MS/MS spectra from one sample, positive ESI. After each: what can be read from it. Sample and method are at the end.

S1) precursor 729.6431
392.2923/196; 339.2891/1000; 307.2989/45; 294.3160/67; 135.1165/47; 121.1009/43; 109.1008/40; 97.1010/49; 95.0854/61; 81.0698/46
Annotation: Best ion formula, uncertain: C43H86NO7+. The selected precursor is its M+1 isotope peak. It comes off at 1003 s. Collision energy 30.

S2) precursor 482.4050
466.1848/241; 347.7105/246; 283.1745/756 C12H27O7+; 133.0862/1000; 89.0597/954
Annotation: C25H56NO7+; most likely C25H52O7 as [M+NH4]+. No structure assigned. This scan alone may not settle the call. It comes off at 1004 s. Collision energy 30.
Ranked candidates for C25H52O7 [M+NH4]+: CCCCCCCCCCCCCOCCOCCOCCOCCOCCOCCO, p=0.25; CCCCCCCCCCCC(C)OCCOCCOCCOCCOCCOCCO (in silico), p=0.05; none of these, p=0.70

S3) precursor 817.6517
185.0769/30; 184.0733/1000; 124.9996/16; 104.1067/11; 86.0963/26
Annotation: [M+H]+ of PC 38:1, C46H90NO8P. The selected precursor is its M+1 isotope peak. The spectrum may be mixed. It comes off at 1004 s. Collision energy 30.

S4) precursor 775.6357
605.5504/287 C39H73O4+; 267.2704/16; 185.0766/37; 184.0731/1000 C5H15NO4P+; 125.0002/20; 123.1170/15; 97.1011/17; 95.0857/23; 86.0965/30; 83.0857/17
Annotation: Likely the lipid SM 38:1;O3 (C43H88N2O7P, [M]+). The spectrum may be mixed. It comes off at 1003 s. Collision energy 30.

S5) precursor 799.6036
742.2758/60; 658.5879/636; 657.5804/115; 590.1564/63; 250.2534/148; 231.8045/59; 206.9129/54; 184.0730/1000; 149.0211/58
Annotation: Composition C45H85NO8P+; not identified further. Class: Glycerophospholipids. The selected precursor is its M+1 isotope peak. It comes off at 1003 s. Collision energy 30.

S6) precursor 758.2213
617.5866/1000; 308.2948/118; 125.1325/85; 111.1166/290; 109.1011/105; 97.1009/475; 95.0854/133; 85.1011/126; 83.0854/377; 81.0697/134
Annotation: Reads as siloxane background ion. This scan alone may not settle the call. The spectrum may be mixed. It comes off at 1004 s. Collision energy 30.

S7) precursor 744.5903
603.5629/1000; 383.2909/189 C19H44O5P+; 131.1324/209; 111.1170/257 C8H15+; 102.1276/212 C6H16N+; 97.1011/296 C7H13+; 85.1014/369 C6H13+; 83.0855/232 C6H11+
Annotation: Best ion formula, uncertain: C42H83NO7P+. It comes off at 1004 s. Collision energy 30.

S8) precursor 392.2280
168.0371/55; 167.0342/104 C8H7O4+; 150.0263/396; 149.0231/1000 C8H5O3+; 97.0644/30; 88.1123/57; 71.0855/111 C5H11+; 57.0698/98 C4H9+
Annotation: Best ion formula, uncertain: C18H34NO8+. The call may need more than this one scan. The spectrum may be mixed. It comes off at 1004 s. Collision energy 30.

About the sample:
Sample origin: Caenorhabditis elegans
Instrument: Thermo Orbitrap ID-X Tribrid
Genotype: wild type
Method: positive mode lipidomics, C18
Medium: NGM plates with OP50, 51 mM NaCl
Time: day 1 adult
Material: whole worms (day 1 adults)
Run details: sample source: C.Elegans tissue
Study: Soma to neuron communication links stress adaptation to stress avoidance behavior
